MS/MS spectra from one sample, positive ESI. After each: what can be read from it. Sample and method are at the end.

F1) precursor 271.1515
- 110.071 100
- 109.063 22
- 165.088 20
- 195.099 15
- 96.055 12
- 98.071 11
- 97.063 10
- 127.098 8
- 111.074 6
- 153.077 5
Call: Unassigned. RT 301 s.

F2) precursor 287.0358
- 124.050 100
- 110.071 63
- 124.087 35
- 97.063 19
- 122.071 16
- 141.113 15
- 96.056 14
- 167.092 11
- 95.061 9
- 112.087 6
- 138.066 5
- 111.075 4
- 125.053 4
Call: Tentative formulas, best first: C10H12ClN4O2S+ (score 0.42, explains 86%). RT 308 s.

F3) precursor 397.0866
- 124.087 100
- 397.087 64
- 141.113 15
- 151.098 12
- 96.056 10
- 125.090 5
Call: Tentative formulas, best first: C16H17N2O10+ (score 0.23, explains 89%). RT 315 s.

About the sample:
Species: Pseudoceratina (sponge)
Study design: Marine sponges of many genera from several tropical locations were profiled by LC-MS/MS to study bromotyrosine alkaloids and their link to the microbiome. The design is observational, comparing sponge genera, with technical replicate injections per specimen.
Material: frozen sponge tissue
Method: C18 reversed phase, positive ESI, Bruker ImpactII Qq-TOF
Setting: Solomon Islands
Extract: dichloromethane-methanol (1:1)
Study: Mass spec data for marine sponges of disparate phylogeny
